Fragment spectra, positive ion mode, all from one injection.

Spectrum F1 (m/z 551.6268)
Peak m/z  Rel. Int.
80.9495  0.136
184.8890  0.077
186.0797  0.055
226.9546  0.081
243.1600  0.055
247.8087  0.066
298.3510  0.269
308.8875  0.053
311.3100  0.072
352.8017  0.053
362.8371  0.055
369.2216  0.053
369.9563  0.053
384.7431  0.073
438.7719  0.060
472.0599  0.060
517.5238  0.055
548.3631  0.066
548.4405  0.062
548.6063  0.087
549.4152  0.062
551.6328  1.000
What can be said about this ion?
No formula scored well. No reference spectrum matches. Elutes at 8.5 min.

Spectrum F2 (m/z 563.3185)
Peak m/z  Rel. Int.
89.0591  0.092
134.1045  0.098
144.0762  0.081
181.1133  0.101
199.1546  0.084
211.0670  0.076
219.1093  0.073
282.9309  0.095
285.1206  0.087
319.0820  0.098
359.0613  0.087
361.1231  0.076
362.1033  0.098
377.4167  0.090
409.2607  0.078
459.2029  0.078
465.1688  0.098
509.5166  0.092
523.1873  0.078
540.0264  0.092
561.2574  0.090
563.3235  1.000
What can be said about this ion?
Ion formula C29H48NaO9+; adduct and structure open. Another ion of the same compound would help confirm this. Elutes at 4.3 min.

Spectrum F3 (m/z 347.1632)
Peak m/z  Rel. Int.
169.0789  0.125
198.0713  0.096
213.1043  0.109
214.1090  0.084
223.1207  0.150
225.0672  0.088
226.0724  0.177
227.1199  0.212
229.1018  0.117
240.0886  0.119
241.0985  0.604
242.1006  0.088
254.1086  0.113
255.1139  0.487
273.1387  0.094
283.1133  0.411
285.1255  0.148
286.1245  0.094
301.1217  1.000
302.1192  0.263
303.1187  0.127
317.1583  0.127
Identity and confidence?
Best ion formula, uncertain: C18H23N2O5+. This scan alone may not settle the call. Some main peaks are unassigned, so the spectrum may be mixed. Elutes at 3.6 min.

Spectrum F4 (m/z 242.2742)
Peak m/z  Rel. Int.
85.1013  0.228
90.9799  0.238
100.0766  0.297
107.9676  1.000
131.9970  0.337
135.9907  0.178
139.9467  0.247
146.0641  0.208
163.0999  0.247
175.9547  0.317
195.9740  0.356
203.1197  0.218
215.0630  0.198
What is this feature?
No formula scored well. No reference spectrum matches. Elutes at 9.8 min.

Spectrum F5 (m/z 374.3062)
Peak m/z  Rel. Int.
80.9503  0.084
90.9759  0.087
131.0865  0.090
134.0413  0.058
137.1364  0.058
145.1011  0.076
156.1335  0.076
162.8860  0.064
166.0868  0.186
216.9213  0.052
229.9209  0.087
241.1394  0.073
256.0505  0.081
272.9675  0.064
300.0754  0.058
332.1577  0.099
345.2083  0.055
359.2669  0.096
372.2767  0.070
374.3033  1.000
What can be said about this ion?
Best ion formula, uncertain: C22H41NNaO2+. Another ion of the same compound would help confirm this. Elutes at 6.9 min.

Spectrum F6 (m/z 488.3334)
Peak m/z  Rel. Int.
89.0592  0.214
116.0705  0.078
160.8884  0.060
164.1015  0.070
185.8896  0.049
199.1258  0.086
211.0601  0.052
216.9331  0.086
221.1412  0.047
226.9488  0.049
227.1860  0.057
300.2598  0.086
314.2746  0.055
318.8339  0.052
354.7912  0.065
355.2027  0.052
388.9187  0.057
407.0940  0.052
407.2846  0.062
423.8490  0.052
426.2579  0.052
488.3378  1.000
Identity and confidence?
Small ions: 116.0705 C5H10NO2+, 89.0592 C4H9O2+. No formula scored well. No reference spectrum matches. Elutes at 8.2 min.

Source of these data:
Source: Homo sapiens
Acquired on: impact
Study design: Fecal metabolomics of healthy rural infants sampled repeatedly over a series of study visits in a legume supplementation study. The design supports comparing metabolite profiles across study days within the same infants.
Extract: ethanol-water (9:1)
Method: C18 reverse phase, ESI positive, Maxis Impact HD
Clinical group: healthy
Time: day 0
Material: feces
Study: Malawi Legume Study
